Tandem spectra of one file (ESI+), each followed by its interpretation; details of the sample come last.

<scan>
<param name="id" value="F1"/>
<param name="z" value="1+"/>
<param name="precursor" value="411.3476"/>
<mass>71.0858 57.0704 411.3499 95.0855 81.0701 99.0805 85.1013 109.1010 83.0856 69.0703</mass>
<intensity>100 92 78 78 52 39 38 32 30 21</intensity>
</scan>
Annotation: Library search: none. Ranked ion formulas (unconfirmed): C25H47O4+, score 0.89. If right, neutral C25H46O4, [M+H]+. Under C25H47O4+: peaks explained: 109.1010 C8H13+, 99.0805 C6H11O+, 95.0855 C7H11+, 85.1013 C6H13+, 83.0856 C6H11+, 81.0701 C6H9+, 71.0858 C5H11+, 69.0703 C5H9+, 57.0704 C4H9+. tR 528 s.

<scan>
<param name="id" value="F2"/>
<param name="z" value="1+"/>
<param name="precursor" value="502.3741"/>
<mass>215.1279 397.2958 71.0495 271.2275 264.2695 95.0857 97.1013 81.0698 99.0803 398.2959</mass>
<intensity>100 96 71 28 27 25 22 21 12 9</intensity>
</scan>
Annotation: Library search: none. Ranked ion formulas (unconfirmed): C27H52NO7+, score 0.75. Under C27H52NO7+: assigned ions: 397.2958 C23H41O5+, 271.2275 C16H31O3+, 264.2695 C18H34N+, 215.1279 C11H19O4+, 99.0803 C6H11O+, 97.1013 C7H13+, 95.0857 C7H11+, 81.0698 C6H9+, 71.0495 C4H7O+. tR 534 s.

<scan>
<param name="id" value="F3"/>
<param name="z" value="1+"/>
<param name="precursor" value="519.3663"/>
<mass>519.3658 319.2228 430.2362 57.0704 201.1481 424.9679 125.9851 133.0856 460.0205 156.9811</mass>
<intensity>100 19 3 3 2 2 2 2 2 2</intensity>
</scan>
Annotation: Best ion formula, uncertain: C29H52NaO6+. tR 538 s.

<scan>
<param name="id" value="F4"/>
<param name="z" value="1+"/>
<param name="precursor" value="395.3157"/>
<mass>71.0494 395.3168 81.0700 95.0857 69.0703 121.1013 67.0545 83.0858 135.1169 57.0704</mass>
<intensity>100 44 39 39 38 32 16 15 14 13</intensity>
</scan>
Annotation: Ion formula C24H43O4+; adduct and structure open. Confidence 0.97. tR 544 s.
Assigned peaks: m/z 395.3168 C24H43O4+ precursor | m/z 135.1169 C10H15+ | m/z 121.1013 C9H13+ | m/z 95.0857 C7H11+ | m/z 83.0858 C6H11+ | m/z 81.0700 C6H9+ | m/z 71.0494 C4H7O+ | m/z 69.0703 C5H9+ | m/z 67.0545 C5H7+ | m/z 57.0704 C4H9+

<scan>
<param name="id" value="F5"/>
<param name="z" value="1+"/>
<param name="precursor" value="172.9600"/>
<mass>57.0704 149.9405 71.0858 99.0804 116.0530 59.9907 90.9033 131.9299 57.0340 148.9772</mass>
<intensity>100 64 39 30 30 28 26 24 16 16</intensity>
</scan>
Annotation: Likely inorganic or metal-containing ion. This scan alone may not settle the call. Confidence 0.78. tR 547 s.

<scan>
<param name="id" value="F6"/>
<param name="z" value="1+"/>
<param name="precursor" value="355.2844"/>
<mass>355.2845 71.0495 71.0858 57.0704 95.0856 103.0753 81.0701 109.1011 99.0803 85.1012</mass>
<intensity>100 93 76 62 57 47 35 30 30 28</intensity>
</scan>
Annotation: Best ion formula, uncertain: C21H39O4+. tR 548 s.
Assigned peaks: m/z 355.2845 C21H39O4+ precursor | m/z 109.1011 C8H13+ | m/z 103.0753 C5H11O2+ | m/z 99.0803 C6H11O+ | m/z 95.0856 C7H11+ | m/z 85.1012 C6H13+ | m/z 81.0701 C6H9+ | m/z 71.0858 C5H11+ | m/z 71.0495 C4H7O+ | m/z 57.0704 C4H9+

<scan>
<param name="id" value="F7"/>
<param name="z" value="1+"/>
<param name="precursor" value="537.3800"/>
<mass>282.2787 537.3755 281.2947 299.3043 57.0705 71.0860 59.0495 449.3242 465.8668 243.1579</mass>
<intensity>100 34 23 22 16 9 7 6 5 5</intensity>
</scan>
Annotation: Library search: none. No confident formula. Fragments with one fitting formula: 71.0860 C5H11+, 59.0495 C3H7O+, 57.0705 C4H9+. tR 548 s.

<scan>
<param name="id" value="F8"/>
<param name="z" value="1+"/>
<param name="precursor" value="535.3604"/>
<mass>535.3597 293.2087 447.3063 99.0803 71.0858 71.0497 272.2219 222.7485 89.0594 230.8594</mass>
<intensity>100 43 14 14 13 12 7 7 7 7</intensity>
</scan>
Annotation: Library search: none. No confident formula. Fragments with one fitting formula: 99.0803 C6H11O+, 89.0594 C4H9O2+, 71.0858 C5H11+, 71.0497 C4H7O+. Possible markers: 89.0594 (polyethylene glycol unit). tR 552 s.

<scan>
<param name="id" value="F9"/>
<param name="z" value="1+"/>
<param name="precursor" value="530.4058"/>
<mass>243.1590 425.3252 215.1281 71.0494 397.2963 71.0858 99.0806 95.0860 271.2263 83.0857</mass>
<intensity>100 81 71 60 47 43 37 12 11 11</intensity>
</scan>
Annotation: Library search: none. Ranked ion formulas (unconfirmed): C29H56NO7+, score 0.84. Under C29H56NO7+: fragments: 425.3252 C25H45O5+, 397.2963 C23H41O5+, 271.2263 C16H31O3+, 243.1590 C13H23O4+, 215.1281 C11H19O4+, 99.0806 C6H11O+, 95.0860 C7H11+, 83.0857 C6H11+, 71.0858 C5H11+, 71.0494 C4H7O+. tR 552 s.

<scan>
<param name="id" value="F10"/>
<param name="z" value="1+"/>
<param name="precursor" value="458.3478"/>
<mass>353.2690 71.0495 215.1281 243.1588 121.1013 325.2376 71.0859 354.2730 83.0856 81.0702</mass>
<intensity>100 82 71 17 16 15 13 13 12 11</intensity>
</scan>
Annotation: Best ion formula, uncertain: C25H48NO6+. tR 552 s.
Assigned peaks: m/z 353.2690 C21H37O4+ | m/z 325.2376 C19H33O4+ | m/z 243.1588 C13H23O4+ | m/z 215.1281 C11H19O4+ | m/z 121.1013 C9H13+ | m/z 83.0856 C6H11+ | m/z 81.0702 C6H9+ | m/z 71.0859 C5H11+ | m/z 71.0495 C4H7O+

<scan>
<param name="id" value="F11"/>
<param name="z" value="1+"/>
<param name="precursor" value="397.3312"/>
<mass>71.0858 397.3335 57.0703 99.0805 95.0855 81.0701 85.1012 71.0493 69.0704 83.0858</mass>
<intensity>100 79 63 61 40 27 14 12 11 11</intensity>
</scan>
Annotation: Likely formula C24H46O5 ([M+H-H2O]+, ion C24H45O4+). Confidence 0.72. tR 557 s.
Assigned peaks: m/z 397.3335 C24H45O4+ precursor | m/z 99.0805 C6H11O+ | m/z 95.0855 C7H11+ | m/z 85.1012 C6H13+ | m/z 83.0858 C6H11+ | m/z 81.0701 C6H9+ | m/z 71.0858 C5H11+ | m/z 71.0493 C4H7O+ | m/z 69.0704 C5H9+ | m/z 57.0703 C4H9+

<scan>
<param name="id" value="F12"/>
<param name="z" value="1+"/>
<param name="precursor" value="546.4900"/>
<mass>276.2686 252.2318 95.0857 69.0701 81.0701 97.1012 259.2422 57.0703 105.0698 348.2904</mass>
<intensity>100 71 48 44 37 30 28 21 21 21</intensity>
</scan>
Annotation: A weak lead: Cer 35:3;O3, C35H65NO4, [M+H-H2O]+. Confidence 0.74. tR 564 s.
Assigned peaks: m/z 348.2904 C22H38NO2+ | m/z 276.2686 C19H34N+ | m/z 259.2422 C19H31+ | m/z 252.2318 C16H30NO+ | m/z 105.0698 C8H9+ | m/z 97.1012 C7H13+ | m/z 95.0857 C7H11+ | m/z 81.0701 C6H9+ | m/z 69.0701 C5H9+ | m/z 57.0703 C4H9+

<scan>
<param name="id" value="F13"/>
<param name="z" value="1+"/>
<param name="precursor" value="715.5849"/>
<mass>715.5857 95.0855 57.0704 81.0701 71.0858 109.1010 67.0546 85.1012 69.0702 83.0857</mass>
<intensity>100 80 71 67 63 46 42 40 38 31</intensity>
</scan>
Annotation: Likely formula C43H80O6 ([M+Na]+, ion C43H80NaO6+). Likely class: Glycerolipids. Confidence 0.95. tR 564 s.
Assigned peaks: m/z 715.5857 C43H80NaO6+ precursor | m/z 109.1010 C8H13+ | m/z 95.0855 C7H11+ | m/z 85.1012 C6H13+ | m/z 83.0857 C6H11+ | m/z 81.0701 C6H9+ | m/z 71.0858 C5H11+ | m/z 69.0702 C5H9+ | m/z 67.0546 C5H7+ | m/z 57.0704 C4H9+

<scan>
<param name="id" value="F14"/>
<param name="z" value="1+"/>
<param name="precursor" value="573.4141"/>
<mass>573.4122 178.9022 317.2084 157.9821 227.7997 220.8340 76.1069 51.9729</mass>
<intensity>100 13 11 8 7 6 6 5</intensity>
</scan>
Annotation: Best ion formula, uncertain: C30H62KO7+. Another ion of the same compound would help confirm this. tR 567 s.

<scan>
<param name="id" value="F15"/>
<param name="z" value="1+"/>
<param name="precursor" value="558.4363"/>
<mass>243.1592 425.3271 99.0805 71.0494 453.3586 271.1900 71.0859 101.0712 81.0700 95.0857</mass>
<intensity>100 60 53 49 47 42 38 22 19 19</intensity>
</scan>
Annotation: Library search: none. Ranked ion formulas (unconfirmed): C31H60NO7+, score 0.89. Under C31H60NO7+: main product ions: 453.3586 C27H49O5+, 425.3271 C25H45O5+, 271.1900 C15H27O4+, 243.1592 C13H23O4+, 99.0805 C6H11O+, 95.0857 C7H11+, 81.0700 C6H9+, 71.0859 C5H11+, 71.0494 C4H7O+. tR 568 s.

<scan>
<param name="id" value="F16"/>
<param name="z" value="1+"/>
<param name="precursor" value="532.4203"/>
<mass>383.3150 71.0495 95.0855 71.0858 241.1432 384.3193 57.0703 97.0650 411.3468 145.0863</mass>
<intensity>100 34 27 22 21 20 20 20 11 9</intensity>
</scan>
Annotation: Best ion formula, uncertain: C29H58NO7+. tR 574 s.
Assigned peaks: m/z 411.3468 C25H47O4+ | m/z 383.3150 C23H43O4+ | m/z 241.1432 C13H21O4+ | m/z 145.0863 C7H13O3+ | m/z 97.0650 C6H9O+ | m/z 95.0855 C7H11+ | m/z 71.0858 C5H11+ | m/z 71.0495 C4H7O+ | m/z 57.0703 C4H9+

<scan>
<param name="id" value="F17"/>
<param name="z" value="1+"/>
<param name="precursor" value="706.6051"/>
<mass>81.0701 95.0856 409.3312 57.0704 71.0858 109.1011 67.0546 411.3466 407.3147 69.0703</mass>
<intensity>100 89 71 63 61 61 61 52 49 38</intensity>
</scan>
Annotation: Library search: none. No confident formula. Fragments with one fitting formula: 109.1011 C8H13+, 95.0856 C7H11+, 81.0701 C6H9+, 71.0858 C5H11+, 69.0703 C5H9+, 67.0546 C5H7+, 57.0704 C4H9+. tR 577 s.

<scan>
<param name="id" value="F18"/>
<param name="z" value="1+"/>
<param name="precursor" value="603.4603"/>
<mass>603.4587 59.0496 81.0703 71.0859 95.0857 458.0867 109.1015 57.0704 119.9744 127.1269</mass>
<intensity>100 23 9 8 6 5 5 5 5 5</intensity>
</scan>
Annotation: Best ion formula, uncertain: C35H64NaO6+. tR 579 s.
Assigned peaks: m/z 603.4587 C35H64NaO6+ precursor | m/z 109.1015 C8H13+ | m/z 95.0857 C7H11+ | m/z 81.0703 C6H9+ | m/z 71.0859 C5H11+ | m/z 59.0496 C3H7O+ | m/z 57.0704 C4H9+

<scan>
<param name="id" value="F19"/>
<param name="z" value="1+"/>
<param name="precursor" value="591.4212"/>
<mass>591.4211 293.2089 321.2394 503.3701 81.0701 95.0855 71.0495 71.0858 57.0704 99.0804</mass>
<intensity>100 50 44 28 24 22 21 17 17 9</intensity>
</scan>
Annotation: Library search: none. No confident formula. Fragments with one fitting formula: 99.0804 C6H11O+, 95.0855 C7H11+, 81.0701 C6H9+, 71.0858 C5H11+, 71.0495 C4H7O+, 57.0704 C4H9+. tR 581 s.

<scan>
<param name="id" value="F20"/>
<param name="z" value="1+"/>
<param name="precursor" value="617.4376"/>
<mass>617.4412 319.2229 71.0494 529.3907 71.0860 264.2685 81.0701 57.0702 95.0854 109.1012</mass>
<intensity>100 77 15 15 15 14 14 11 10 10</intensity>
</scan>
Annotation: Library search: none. No confident formula. Fragments with one fitting formula: 109.1012 C8H13+, 95.0854 C7H11+, 81.0701 C6H9+, 71.0860 C5H11+, 71.0494 C4H7O+, 57.0702 C4H9+. tR 584 s.

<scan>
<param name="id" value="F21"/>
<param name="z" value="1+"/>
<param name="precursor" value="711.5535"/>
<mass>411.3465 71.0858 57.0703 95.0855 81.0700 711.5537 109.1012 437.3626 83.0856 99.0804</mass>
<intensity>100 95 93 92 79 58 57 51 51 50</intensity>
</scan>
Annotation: Likely formula C43H76O6 ([M+Na]+, ion C43H76NaO6+). Likely class: Glycerolipids. Confidence 0.83. tR 585 s.
Assigned peaks: m/z 711.5537 C43H76NaO6+ precursor | m/z 437.3626 C27H49O4+ | m/z 411.3465 C25H47O4+ | m/z 109.1012 C8H13+ | m/z 99.0804 C6H11O+ | m/z 95.0855 C7H11+ | m/z 83.0856 C6H11+ | m/z 81.0700 C6H9+ | m/z 71.0858 C5H11+ | m/z 57.0703 C4H9+

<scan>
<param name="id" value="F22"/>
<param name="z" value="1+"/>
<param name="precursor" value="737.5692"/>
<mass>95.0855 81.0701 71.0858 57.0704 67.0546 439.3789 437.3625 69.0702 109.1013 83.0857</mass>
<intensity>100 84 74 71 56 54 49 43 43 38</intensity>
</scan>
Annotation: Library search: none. Ranked ion formulas (unconfirmed): C47H77O6+, score 0.11. Fragments with one fitting formula: 109.1013 C8H13+, 95.0855 C7H11+, 83.0857 C6H11+, 81.0701 C6H9+, 71.0858 C5H11+, 69.0702 C5H9+, 67.0546 C5H7+, 57.0704 C4H9+. tR 585 s.

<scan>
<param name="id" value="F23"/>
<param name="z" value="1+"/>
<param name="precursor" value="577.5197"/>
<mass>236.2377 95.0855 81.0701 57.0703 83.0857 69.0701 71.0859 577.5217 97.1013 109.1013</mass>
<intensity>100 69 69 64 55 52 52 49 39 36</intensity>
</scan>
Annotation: Best ion formula, uncertain: C37H69O4+. Likely class: Glycerolipids. Confidence 0.83. tR 595 s.
Assigned peaks: m/z 577.5217 C37H69O4+ precursor | m/z 109.1013 C8H13+ | m/z 97.1013 C7H13+ | m/z 95.0855 C7H11+ | m/z 83.0857 C6H11+ | m/z 81.0701 C6H9+ | m/z 71.0859 C5H11+ | m/z 69.0701 C5H9+ | m/z 57.0703 C4H9+

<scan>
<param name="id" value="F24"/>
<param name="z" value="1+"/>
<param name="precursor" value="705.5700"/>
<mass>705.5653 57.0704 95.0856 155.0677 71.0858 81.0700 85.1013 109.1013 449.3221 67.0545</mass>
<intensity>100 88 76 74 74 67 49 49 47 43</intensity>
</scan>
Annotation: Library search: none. No confident formula. Fragments with one fitting formula: 109.1013 C8H13+, 95.0856 C7H11+, 85.1013 C6H13+, 81.0700 C6H9+, 71.0858 C5H11+, 67.0545 C5H7+, 57.0704 C4H9+. tR 598 s.

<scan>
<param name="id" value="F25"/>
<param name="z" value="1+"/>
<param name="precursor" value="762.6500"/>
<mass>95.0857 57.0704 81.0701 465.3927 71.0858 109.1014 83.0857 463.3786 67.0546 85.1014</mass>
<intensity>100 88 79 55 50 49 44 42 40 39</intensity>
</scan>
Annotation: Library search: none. No confident formula. Fragments with one fitting formula: 109.1014 C8H13+, 95.0857 C7H11+, 85.1014 C6H13+, 83.0857 C6H11+, 81.0701 C6H9+, 71.0858 C5H11+, 67.0546 C5H7+, 57.0704 C4H9+. tR 601 s.

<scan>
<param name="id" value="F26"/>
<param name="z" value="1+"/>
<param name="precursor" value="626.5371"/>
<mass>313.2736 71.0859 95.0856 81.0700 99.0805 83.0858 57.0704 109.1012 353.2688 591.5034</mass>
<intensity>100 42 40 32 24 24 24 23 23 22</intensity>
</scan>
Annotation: Likely formula C37H68O6 ([M+NH4]+, ion C37H72NO6+). Likely class: Glycerolipids. Confidence 0.96. tR 604 s.
Assigned peaks: m/z 353.2688 C21H37O4+ | m/z 313.2736 C19H37O3+ | m/z 109.1012 C8H13+ | m/z 99.0805 C6H11O+ | m/z 95.0856 C7H11+ | m/z 83.0858 C6H11+ | m/z 81.0700 C6H9+ | m/z 71.0859 C5H11+ | m/z 57.0704 C4H9+

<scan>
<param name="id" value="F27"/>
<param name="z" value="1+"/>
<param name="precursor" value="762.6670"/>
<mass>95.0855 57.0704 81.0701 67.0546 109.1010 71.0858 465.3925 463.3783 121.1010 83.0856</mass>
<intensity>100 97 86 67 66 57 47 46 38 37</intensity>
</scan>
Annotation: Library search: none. No confident formula. Fragments with one fitting formula: 121.1010 C9H13+, 109.1010 C8H13+, 95.0855 C7H11+, 83.0856 C6H11+, 81.0701 C6H9+, 71.0858 C5H11+, 67.0546 C5H7+, 57.0704 C4H9+. tR 604 s.

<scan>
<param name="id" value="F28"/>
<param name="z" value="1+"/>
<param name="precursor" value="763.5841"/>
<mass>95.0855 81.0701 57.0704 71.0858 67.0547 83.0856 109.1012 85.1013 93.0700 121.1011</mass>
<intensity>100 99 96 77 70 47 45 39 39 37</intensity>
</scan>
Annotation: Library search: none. No confident formula. Fragments with one fitting formula: 121.1011 C9H13+, 109.1012 C8H13+, 95.0855 C7H11+, 93.0700 C7H9+, 85.1013 C6H13+, 83.0856 C6H11+, 81.0701 C6H9+, 71.0858 C5H11+, 67.0547 C5H7+, 57.0704 C4H9+. tR 609 s.

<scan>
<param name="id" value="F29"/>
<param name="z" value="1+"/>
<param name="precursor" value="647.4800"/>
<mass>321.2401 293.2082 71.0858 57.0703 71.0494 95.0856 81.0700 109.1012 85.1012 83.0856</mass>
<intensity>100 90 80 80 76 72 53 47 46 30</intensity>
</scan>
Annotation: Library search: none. No confident formula. Fragments with one fitting formula: 109.1012 C8H13+, 95.0856 C7H11+, 85.1012 C6H13+, 83.0856 C6H11+, 81.0700 C6H9+, 71.0858 C5H11+, 71.0494 C4H7O+, 57.0703 C4H9+. tR 610 s.

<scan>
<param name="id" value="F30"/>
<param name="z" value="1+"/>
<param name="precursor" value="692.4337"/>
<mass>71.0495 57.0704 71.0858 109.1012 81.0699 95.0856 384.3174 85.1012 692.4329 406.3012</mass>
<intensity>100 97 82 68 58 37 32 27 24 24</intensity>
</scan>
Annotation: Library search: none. No confident formula. Fragments with one fitting formula: 109.1012 C8H13+, 95.0856 C7H11+, 85.1012 C6H13+, 81.0699 C6H9+, 71.0858 C5H11+, 71.0495 C4H7O+, 57.0704 C4H9+. tR 615 s.

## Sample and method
Source: Escherichia coli
MS platform: Q Exactive
Preparation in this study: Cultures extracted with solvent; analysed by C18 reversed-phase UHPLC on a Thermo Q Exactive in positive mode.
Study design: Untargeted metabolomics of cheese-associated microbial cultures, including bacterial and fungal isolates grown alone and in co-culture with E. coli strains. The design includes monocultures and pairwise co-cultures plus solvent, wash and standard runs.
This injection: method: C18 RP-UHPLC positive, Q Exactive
Project: cheese cultures - Jan 2018
